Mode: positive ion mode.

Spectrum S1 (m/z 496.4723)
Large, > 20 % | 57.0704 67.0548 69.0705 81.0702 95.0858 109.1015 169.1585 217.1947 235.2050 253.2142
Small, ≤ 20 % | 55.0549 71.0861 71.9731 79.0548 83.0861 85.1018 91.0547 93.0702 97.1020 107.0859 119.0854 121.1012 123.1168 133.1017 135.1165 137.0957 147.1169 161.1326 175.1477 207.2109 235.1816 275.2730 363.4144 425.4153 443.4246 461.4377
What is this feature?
Ion formula probably C31H62NO3+. (p = 0.74). Eluted at 9.9 min.
Assigned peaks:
- m/z 461.4377 C31H57O2+
- m/z 443.4246 C31H55O+
- m/z 425.4153 C31H53+
- m/z 235.2050 C16H27O+
- m/z 217.1947 C16H25+
- m/z 207.2109 C15H27+
- m/z 175.1477 C13H19+
- m/z 169.1585 C11H21O+
- m/z 161.1326 C12H17+
- m/z 147.1169 C11H15+
- m/z 137.0957 C9H13O+
- m/z 135.1165 C10H15+
- m/z 133.1017 C10H13+
- m/z 123.1168 C9H15+
- m/z 121.1012 C9H13+
- m/z 119.0854 C9H11+
- m/z 109.1015 C8H13+
- m/z 107.0859 C8H11+
- m/z 97.1020 C7H13+
- m/z 95.0858 C7H11+
- m/z 93.0702 C7H9+
- m/z 91.0547 C7H7+
- m/z 85.1018 C6H13+
- m/z 83.0861 C6H11+
- m/z 81.0702 C6H9+
- m/z 79.0548 C6H7+
- m/z 71.0861 C5H11+
- m/z 69.0705 C5H9+
- m/z 67.0548 C5H7+
- m/z 57.0704 C4H9+
- m/z 55.0549 C4H7+

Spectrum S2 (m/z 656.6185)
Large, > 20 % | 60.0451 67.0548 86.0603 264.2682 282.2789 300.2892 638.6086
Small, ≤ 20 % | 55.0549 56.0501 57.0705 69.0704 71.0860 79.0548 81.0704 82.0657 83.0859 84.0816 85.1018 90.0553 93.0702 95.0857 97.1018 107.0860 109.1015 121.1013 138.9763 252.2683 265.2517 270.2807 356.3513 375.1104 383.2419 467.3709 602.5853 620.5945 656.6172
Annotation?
A weak lead: Cer 40:0;O4, C40H81NO5, [M+H]+. (p = 0.56). Eluted at 9.7 min.
Assigned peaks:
- m/z 656.6172 precursor
- m/z 638.6086 C40H80NO4+
- m/z 356.3513 C22H46NO2+
- m/z 300.2892 C18H38NO2+
- m/z 282.2789 C18H36NO+
- m/z 270.2807 C17H36NO+
- m/z 265.2517 C18H33O+
- m/z 264.2682 C18H34N+
- m/z 252.2683 C17H34N+
- m/z 109.1015 C8H13+
- m/z 97.1018 C7H13+
- m/z 95.0857 C7H11+
- m/z 93.0702 C7H9+
- m/z 86.0603 C4H8NO+
- m/z 83.0859 C6H11+
- m/z 82.0657 C5H8N+
- m/z 81.0704 C6H9+
- m/z 79.0548 C6H7+
- m/z 71.0860 C5H11+
- m/z 69.0704 C5H9+
- m/z 67.0548 C5H7+
- m/z 60.0451 C2H6NO+
- m/z 57.0705 C4H9+
- m/z 56.0501 C3H6N+
- m/z 55.0549 C4H7+

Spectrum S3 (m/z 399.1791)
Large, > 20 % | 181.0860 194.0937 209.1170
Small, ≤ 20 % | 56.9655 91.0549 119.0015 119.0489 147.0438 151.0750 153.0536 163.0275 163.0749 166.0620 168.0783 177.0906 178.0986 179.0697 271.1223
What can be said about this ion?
Ion formula probably C23H27O6+. (p = 0.68). Eluted at 5.6 min.
Assigned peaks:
- m/z 209.1170 C12H17O3+
- m/z 194.0937 C11H14O3+•
- m/z 181.0860 C10H13O3+
- m/z 179.0697 C10H11O3+
- m/z 178.0986 C11H14O2+•
- m/z 163.0749 C10H11O2+

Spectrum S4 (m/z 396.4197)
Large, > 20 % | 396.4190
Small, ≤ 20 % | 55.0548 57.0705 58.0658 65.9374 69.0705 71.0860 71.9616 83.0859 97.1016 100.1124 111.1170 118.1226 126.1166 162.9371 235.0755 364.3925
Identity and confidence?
Likely formula C26H53NO ([M+H]+, ion C26H54NO+). (p = 0.70). Eluted at 8.0 min.
Assigned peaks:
- m/z 396.4190 precursor
- m/z 364.3925 C25H50N+
- m/z 118.1226 C6H16NO+
- m/z 111.1170 C8H15+
- m/z 100.1124 C6H14N+
- m/z 97.1016 C7H13+
- m/z 83.0859 C6H11+
- m/z 71.0860 C5H11+
- m/z 69.0705 C5H9+
- m/z 58.0658 C3H8N+
- m/z 57.0705 C4H9+
- m/z 55.0548 C4H7+

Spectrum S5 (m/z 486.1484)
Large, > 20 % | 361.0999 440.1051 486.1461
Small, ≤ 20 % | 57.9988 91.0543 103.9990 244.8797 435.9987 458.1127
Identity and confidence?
Formula candidates: C28H25NO5P+ (61% of fragment height); C27H24N3O4S+ (61% of fragment height). Eluted at 5.2 min.

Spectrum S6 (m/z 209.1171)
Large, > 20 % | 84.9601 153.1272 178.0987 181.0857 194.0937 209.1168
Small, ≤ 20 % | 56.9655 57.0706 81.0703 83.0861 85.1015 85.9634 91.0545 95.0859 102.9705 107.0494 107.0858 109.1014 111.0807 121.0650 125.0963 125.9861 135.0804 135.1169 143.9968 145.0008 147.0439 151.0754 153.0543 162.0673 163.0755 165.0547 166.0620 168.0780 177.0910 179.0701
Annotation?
Composition C12H17O3+; not identified further. (p = 1.00). Eluted at 5.5 min.
Assigned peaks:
- m/z 209.1168 precursor
- m/z 194.0937 C11H14O3+•
- m/z 181.0857 C10H13O3+
- m/z 179.0701 C10H11O3+
- m/z 178.0987 C11H14O2+•
- m/z 177.0910 C11H13O2+
- m/z 168.0780 C9H12O3+•
- m/z 166.0620 C9H10O3+•
- m/z 165.0547 C9H9O3+
- m/z 163.0755 C10H11O2+
- m/z 153.1272 C10H17O+
- m/z 153.0543 C8H9O3+
- m/z 151.0754 C9H11O2+
- m/z 147.0439 C9H7O2+
- m/z 135.1169 C10H15+
- m/z 135.0804 C9H11O+
- m/z 125.0963 C8H13O+
- m/z 121.0650 C8H9O+
- m/z 111.0807 C7H11O+
- m/z 109.1014 C8H13+
- m/z 107.0858 C8H11+
- m/z 107.0494 C7H7O+
- m/z 95.0859 C7H11+
- m/z 91.0545 C7H7+
- m/z 85.1015 C6H13+
- m/z 83.0861 C6H11+
- m/z 81.0703 C6H9+
- m/z 57.0706 C4H9+
Chance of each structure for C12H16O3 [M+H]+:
- alpha-Asarone, CC=Cc1cc(OC)c(OC)cc1OC, p=30%
- Elemicin, C=CCc1cc(OC)c(OC)c(OC)c1, p=30%
- other, p=40%

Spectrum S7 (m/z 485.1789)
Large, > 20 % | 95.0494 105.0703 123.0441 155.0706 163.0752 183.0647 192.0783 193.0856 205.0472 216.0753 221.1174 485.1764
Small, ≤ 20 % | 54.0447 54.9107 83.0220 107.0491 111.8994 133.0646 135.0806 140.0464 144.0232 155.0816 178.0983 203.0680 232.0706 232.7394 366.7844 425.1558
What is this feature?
Ion formula probably C24H30NaO9+. (p = 0.61). Eluted at 4.3 min.
Assigned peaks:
- m/z 485.1764 precursor
- m/z 425.1558 C22H26NaO7+
- m/z 221.1174 C13H17O3+
- m/z 216.0753 C11H13NaO3+•
- m/z 205.0472 C9H10NaO4+
- m/z 203.0680 C10H12NaO3+
- m/z 193.0856 C11H13O3+
- m/z 192.0783 C11H12O3+•
- m/z 183.0647 C9H11O4+
- m/z 178.0983 C11H14O2+•
- m/z 163.0752 C10H11O2+
- m/z 155.0706 C8H11O3+
- m/z 140.0464 C7H8O3+•
- m/z 135.0806 C9H11O+
- m/z 133.0646 C9H9O+
- m/z 123.0441 C7H7O2+
- m/z 107.0491 C7H7O+
- m/z 105.0703 C8H9+
- m/z 95.0494 C6H7O+

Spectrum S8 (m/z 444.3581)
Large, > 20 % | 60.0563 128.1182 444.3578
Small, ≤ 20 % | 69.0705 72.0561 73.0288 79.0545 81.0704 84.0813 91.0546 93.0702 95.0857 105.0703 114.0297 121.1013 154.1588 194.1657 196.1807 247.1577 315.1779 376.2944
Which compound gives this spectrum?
Ion formula probably C27H46N3O2+. (p = 0.58). Eluted at 6.6 min.
Assigned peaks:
- m/z 444.3578 precursor
- m/z 196.1807 C11H22N3+
- m/z 128.1182 C6H14N3+
- m/z 121.1013 C9H13+
- m/z 95.0857 C7H11+
- m/z 93.0702 C7H9+
- m/z 91.0546 C7H7+
- m/z 84.0813 C5H10N+
- m/z 81.0704 C6H9+
- m/z 69.0705 C5H9+

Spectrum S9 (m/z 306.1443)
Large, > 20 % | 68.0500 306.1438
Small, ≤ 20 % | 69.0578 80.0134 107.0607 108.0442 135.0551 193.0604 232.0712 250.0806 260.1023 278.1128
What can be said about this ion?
Formula candidates: C15H20N3O4+ (82% of fragment height). Neutral losses: C2H6O to 260.1023. Fragments with one fitting formula: 68.0500 C4H6N+. Eluted at 4.9 min.

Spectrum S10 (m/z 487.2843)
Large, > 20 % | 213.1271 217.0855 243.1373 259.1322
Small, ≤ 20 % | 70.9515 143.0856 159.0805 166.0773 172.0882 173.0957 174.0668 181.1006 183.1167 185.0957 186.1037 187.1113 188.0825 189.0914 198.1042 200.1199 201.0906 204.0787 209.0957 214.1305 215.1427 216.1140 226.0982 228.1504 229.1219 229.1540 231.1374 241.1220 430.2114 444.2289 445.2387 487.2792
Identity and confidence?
Ion formula probably C32H39O4+. (p = 0.58). Eluted at 8.9 min.
Assigned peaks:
- m/z 445.2387 C29H33O4+
- m/z 259.1322 C16H19O3+
- m/z 243.1373 C16H19O2+
- m/z 231.1374 C15H19O2+
- m/z 228.1504 C16H20O+•
- m/z 217.0855 C13H13O3+
- m/z 215.1427 C15H19O+
- m/z 213.1271 C15H17O+
- m/z 201.0906 C13H13O2+
- m/z 200.1199 C14H16O+•
- m/z 189.0914 C12H13O2+
- m/z 186.1037 C13H14O+•
- m/z 185.0957 C13H13O+
- m/z 173.0957 C12H13O+

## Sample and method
Instrument: Q Exactive Plus
Study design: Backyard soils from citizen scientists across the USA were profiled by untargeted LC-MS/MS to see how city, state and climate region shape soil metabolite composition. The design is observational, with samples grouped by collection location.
Sample: state: AL; material: backyard soil; method: C18 reverse phase, positive mode, Q Exactive Plus; extract: methanol/dichloromethane/ethyl acetate/acetonitrile 1:1:1:1; setting: city: Birmingham
Study: Universtiy of Oklahoma USA soils 2019
